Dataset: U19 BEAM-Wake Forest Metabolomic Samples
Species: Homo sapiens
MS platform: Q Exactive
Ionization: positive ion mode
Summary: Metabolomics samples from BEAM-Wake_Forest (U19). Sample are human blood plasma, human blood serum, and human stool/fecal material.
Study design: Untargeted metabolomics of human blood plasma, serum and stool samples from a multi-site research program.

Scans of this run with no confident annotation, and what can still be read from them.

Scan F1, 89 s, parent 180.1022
strong (10-100%):
85.0285 [C4H5O2+],108.0446 [C6H6NO+],111.9685,120.0810 [C8H10N+ phenylalanine immonium],127.0392,134.0604 [C8H8NO+],136.0761 [C8H10NO+],139.9637,180.1022 [C10H14NO2+ (precursor)]
weak (0-10%):
58.0656 [C3H8N+],69.0338 [C4H5O+],73.0286 [C3H5O2+],80.0497 [C5H6N+],93.0700 [C7H9+],95.0492 [C6H7O+],97.0285 [C5H5O2+],101.0600 [C5H9O2+],106.0653 [C7H8N+],112.9669,121.0650 [C8H9O+],121.0844,129.9795,135.0807 [C9H11O+],145.0497,152.0708 [C8H10NO2+],157.9738,163.0754 [C10H11O2+],164.0708 [C9H10NO2+]
What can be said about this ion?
[M+H]+ of C10H13NO2, probably Methyl l-phenylalaninate, COC(=O)C(N)Cc1ccccc1. Class: Carboxylic acids and derivatives. Estimated probability 0.87.
Ranked candidates for C10H13NO2 [M+H]+: Methyl l-phenylalaninate, COC(=O)C(N)Cc1ccccc1 0.87; not listed 0.13

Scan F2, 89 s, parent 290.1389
strong (10-100%):
70.0655 [C4H8N+],250.8806,268.8911,272.1280 [C16H18NO3+],290.1384 [C16H20NO4+ (precursor)]
weak (0-10%):
71.0494 [C4H7O+],72.0811 [C4H10N+],81.0337 [C5H5O+],84.0808 [C5H10N+],86.0964 [C5H12N+],99.0439 [C5H7O2+],101.0597 [C5H9O2+],111.0443 [C6H7O2+],116.0710 [C5H10NO2+],120.0809 [C8H10N+],128.0529,130.0865 [C6H12NO2+],137.0600 [C8H9O2+],170.9140,176.0706 [C10H10NO2+],188.9249,190.0864 [C11H12NO2+],230.0810 [C13H12NO3+],244.0642,244.1333 [C15H18NO2+],245.0807 [C14H13O4+],272.0911,274.1067 [C15H16NO4+]
Which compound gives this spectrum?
Composition C16H20NO4+; not identified further. A better scan would help confirm this. Estimated probability 0.94.

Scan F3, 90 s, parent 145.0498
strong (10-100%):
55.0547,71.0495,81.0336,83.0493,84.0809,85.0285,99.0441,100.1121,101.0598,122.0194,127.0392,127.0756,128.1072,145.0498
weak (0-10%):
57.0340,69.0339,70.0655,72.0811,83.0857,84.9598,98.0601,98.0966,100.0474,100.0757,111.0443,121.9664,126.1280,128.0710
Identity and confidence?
Mass differences fit H2O to 127.0392, CO2 to 101.0598, CH2O2 to 99.0441, C2H2O3 to 71.0495. By mass alone: 127.0392 C6H7O3+, 111.0443 C6H7O2+, 101.0598 C5H9O2+, 99.0441 C5H7O2+, 85.0285 C4H5O2+, 83.0493 C5H7O+, 81.0336 C5H5O+, 71.0495 C4H7O+, 69.0339 C4H5O+, 57.0340 C3H5O+, 55.0547 C4H7+. No formula scored well. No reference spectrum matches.

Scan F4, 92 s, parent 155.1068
strong (10-100%):
67.0546 [C5H7+],69.0702 [C5H9+],71.0494 [C4H7O+],72.9374,81.0700 [C6H9+],85.0649 [C5H9O+],90.9477,93.0700 [C7H9+],95.0492 [C6H7O+],95.0856 [C7H11+],97.0649 [C6H9O+],99.0441 [C5H7O2+],109.0650 [C7H9O+],109.1014 [C8H13+],111.0442 [C6H7O2+],111.0806 [C7H11O+],113.9639,126.0916,131.9745,137.0965 [C9H13O+],139.0756 [C8H11O2+],155.1068 [C9H15O2+ (precursor)]
weak (0-10%):
55.0548 [C4H7+],110.0601,127.0756 [C7H11O2+],132.9586,137.0603,137.0714
Which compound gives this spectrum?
Likely formula C9H14O2 ([M+H]+, ion C9H15O2+). Estimated probability 0.95.

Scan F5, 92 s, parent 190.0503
strong (10-100%):
137.0601,162.0549 [C9H8NO2+],163.0583,173.0811,190.0502 [C10H8NO3+ (precursor)]
weak (0-10%):
120.0811,127.0756,155.0704
Best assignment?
Tentatively Kynurenic acid, O=C(O)c1cc(=O)c2ccccc2[nH]1 (C10H7NO3, [M+H]+). Estimated probability 0.62.
Ranked candidates for C10H7NO3 [M+H]+: Kynurenic acid, O=C(O)c1cc(=O)c2ccccc2[nH]1 0.62; 8-hydroxy-2-quinolinecarboxylic acid, O=C(O)c1ccc2cccc(O)c2n1 0.06; not listed 0.32

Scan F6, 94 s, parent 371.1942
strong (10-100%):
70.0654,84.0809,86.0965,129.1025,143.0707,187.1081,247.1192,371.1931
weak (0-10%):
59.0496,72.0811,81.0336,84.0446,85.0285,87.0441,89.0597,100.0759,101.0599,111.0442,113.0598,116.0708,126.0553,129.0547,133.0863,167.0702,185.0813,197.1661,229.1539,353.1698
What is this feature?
By mass alone: 143.0707 C7H11O3+, 133.0863 C6H13O3+, 129.1025 C6H13N2O+, 129.0547 C6H9O3+, 126.0553 C6H8NO2+, 116.0708 C5H10NO2+, 113.0598 C6H9O2+, 111.0442 C6H7O2+, 101.0599 C5H9O2+, 100.0759 C5H10NO+, 89.0597 C4H9O2+, 87.0441 C4H7O2+, 86.0965 C5H12N+, 85.0285 C4H5O2+, 84.0809 C5H10N+, 84.0446 C4H6NO+, 81.0336 C5H5O+, 72.0811 C4H10N+, 70.0654 C4H8N+, 59.0496 C3H7O+. No formula scored well. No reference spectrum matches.

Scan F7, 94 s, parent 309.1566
strong (10-100%):
55.0547 [C4H7+],70.0654 [C4H8N+],72.0810 [C4H10N+],81.0337 [C5H5O+],84.0809 [C5H10N+],86.0965 [C5H12N+],96.0444 [C5H6NO+],101.0598 [C5H9O2+],130.0866 [C6H12NO2+],184.1084 [C8H14N3O2+],195.1132 [C10H15N2O2+],204.0656 [C11H10NO3+],207.1130 [C11H15N2O2+],309.1560 [C14H21N4O4+ (precursor)]
weak (0-10%):
83.0493 [C5H7O+],84.0445 [C4H6NO+],86.0602 [C4H8NO+],98.0602 [C5H8NO+],129.1026 [C6H13N2O+],139.0394 [C7H7O3+],163.0392 [C9H7O3+],163.1230 [C10H15N2+],185.1117,191.1182 [C11H15N2O+],209.1290 [C11H17N2O2+],245.0810,264.1233,292.1186
Identity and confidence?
Best ion formula, uncertain: C14H21N4O4+. Estimated probability 0.69.

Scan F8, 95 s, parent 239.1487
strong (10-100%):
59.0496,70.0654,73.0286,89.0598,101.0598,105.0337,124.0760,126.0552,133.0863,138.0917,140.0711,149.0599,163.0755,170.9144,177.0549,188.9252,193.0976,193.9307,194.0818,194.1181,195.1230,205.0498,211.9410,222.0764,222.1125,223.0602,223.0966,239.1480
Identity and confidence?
By mass alone: 138.0917 C8H12NO+, 133.0863 C6H13O3+, 126.0552 C6H8NO2+, 124.0760 C7H10NO+, 89.0598 C4H9O2+, 70.0654 C4H8N+, 59.0496 C3H7O+. No formula scored well. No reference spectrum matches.

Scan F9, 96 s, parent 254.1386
strong (10-100%):
55.0548 [C4H7+],70.0654 [C4H8N+],72.0811 [C4H10N+],87.0442 [C4H7O2+],89.0597 [C4H9O2+],101.0599 [C5H9O2+],136.0761 [C8H10NO+],154.0687,167.0857,207.1257 [C12H17NO2+•],208.0970 [C11H14NO3+],227.1753,236.0913,237.0757,238.1071 [C12H16NO4+],254.1388 [C13H20NO4+ (precursor)]
weak (0-10%):
58.0656 [C3H8N+],84.0808 [C5H10N+],112.0759 [C6H10NO+],140.0709 [C7H10NO2+],149.0599 [C9H9O2+],163.0754 [C10H11O2+],164.0704 [C9H10NO2+],191.0708 [C11H11O3+],192.1022 [C11H14NO2+],209.0923,219.0652,236.1281 [C13H18NO3+]
Annotation?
Best ion formula, uncertain: C13H20NO4+. Estimated probability 0.88.

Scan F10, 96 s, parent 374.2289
strong (10-100%):
84.0809 [C5H10N+],86.0965 [C5H12N+],129.1025 [C6H13N2O+],148.0607 [C5H10NO4+],199.1810 [C11H23N2O+],227.1758 [C12H23N2O2+]
weak (0-10%):
70.0655 [C4H8N+],72.0810 [C4H10N+],81.0337 [C5H5O+],87.0999,102.0550 [C4H8NO2+],116.0708 [C5H10NO2+],130.0865 [C6H12NO2+],130.1060,139.0394 [C7H7O3+],165.0549 [C9H9O3+],197.1656 [C11H21N2O+],200.1846,261.1447 [C11H21N2O5+]
What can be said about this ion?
[M+H]+ of C17H31N3O6; a weak lead is Ile-Ile-Glu, CCC(C)C(N)C(=O)NC(C(=O)NC(CCC(=O)O)C(=O)O)C(C)CC or something close to it. Estimated probability 0.51.
Ranked candidates for C17H31N3O6 [M+H]+: Ile-Ile-Glu, CCC(C)C(N)C(=O)NC(C(=O)NC(CCC(=O)O)C(=O)O)C(C)CC 0.16; Leu-Leu-Glu, CC(C)CC(N)C(=O)NC(CC(C)C)C(=O)NC(CCC(=O)O)C(=O)O 0.10; Ile-Leu-Glu, CCC(C)C(N)C(=O)NC(CC(C)C)C(=O)NC(CCC(=O)O)C(=O)O 0.07; Leu-Ile-Glu, CCC(C)C(NC(=O)C(N)CC(C)C)C(=O)NC(CCC(=O)O)C(=O)O 0.05; not listed 0.62

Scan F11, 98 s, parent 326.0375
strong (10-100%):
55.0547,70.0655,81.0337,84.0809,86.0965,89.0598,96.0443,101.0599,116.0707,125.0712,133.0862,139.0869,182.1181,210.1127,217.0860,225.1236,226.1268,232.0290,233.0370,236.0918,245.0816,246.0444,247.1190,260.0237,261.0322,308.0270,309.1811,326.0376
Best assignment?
Best ion formula, uncertain: C11H12N5O3S2+. A better scan would help confirm this.

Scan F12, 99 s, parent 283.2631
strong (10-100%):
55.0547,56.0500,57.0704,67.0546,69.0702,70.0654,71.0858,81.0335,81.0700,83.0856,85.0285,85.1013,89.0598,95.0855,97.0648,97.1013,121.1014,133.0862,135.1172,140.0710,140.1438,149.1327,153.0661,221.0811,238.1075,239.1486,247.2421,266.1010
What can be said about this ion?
Mass differences fit 2 H2O to 247.2421. By mass alone: 97.1013 C7H13+, 97.0648 C6H9O+, 95.0855 C7H11+, 89.0598 C4H9O2+, 85.1013 C6H13+, 85.0285 C4H5O2+, 83.0856 C6H11+, 81.0700 C6H9+, 81.0335 C5H5O+, 71.0858 C5H11+, 70.0654 C4H8N+, 69.0702 C5H9+, 67.0546 C5H7+, 57.0704 C4H9+, 56.0500 C3H6N+, 55.0547 C4H7+. No formula scored well. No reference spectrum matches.

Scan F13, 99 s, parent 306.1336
strong (10-100%):
70.0655 [C4H8N+],72.0810 [C4H10N+],81.0337 [C5H5O+],83.0493 [C5H7O+],86.0965 [C5H12N+],96.0443 [C5H6NO+],97.0648 [C6H9O+],101.0599 [C5H9O2+],110.0602 [C6H8NO+],114.0551 [C5H8NO2+],116.0709 [C5H10NO2+],139.0392 [C7H7O3+],149.0964 [C10H13O+],166.1228 [C10H16NO+],188.0710 [C11H10NO2+],206.0813 [C11H12NO3+],207.1383 [C13H19O2+],225.1485,247.0603 [C13H11O5+],288.1232 [C16H18NO4+],306.1331 [C16H20NO5+ (precursor)]
weak (0-10%):
55.0548 [C4H7+],84.0809 [C5H10N+],126.0552 [C6H8NO2+],143.1069 [C8H15O2+],161.0598 [C10H9O2+],219.0647 [C12H11O4+],243.0654 [C14H11O4+]
Identity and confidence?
Best ion formula, uncertain: C16H20NO5+. A better scan would help confirm this. Estimated probability 0.72.

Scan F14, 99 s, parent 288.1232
strong (10-100%):
116.0707 [C5H10NO2+],128.1073,273.0997 [C15H15NO4+•],288.1230 [C16H18NO4+ (precursor)]
weak (0-10%):
70.0654 [C4H8N+],72.0811 [C4H10N+],81.0337 [C5H5O+],84.0809 [C5H10N+],86.0965 [C5H12N+],88.0757 [C4H10NO+],99.0442 [C5H7O2+],111.0441 [C6H7O2+],119.0493 [C8H7O+],130.0502 [C5H8NO3+],142.1230,144.1383,163.0752 [C10H11O2+],193.1342,198.0554 [C12H8NO2+],201.0549 [C12H9O3+],208.8836,215.0701 [C13H11O3+],243.0652 [C14H11O4+],258.0763 [C14H12NO4+],261.0757,264.8729,271.0271,272.0918 [C15H14NO4+]
Best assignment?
Best ion formula, uncertain: C16H18NO4+. Estimated probability 0.76.

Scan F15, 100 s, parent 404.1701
strong (10-100%):
55.0547 [C4H7+],70.0655 [C4H8N+],72.0810 [C4H10N+],81.0337 [C5H5O+],86.0966 [C5H12N+],101.0597 [C5H9O2+],116.0707 [C5H10NO2+],150.0551 [C8H8NO2+],177.0552 [C10H9O3+],304.1179 [C16H18NO5+],404.1698 [C21H26NO7+ (precursor)]
weak (0-10%):
65.0278,69.0338 [C4H5O+],84.0810 [C5H10N+],98.0967 [C6H12N+],118.0864 [C5H12NO2+],122.8684,135.9028,136.0760 [C8H10NO+],137.0598 [C8H9O2+],139.0573,146.9443,151.0583,261.2325,286.1079 [C16H16NO4+],290.1137,339.7004
Identity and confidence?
Best ion formula, uncertain: C21H26NO7+. Estimated probability 0.60.
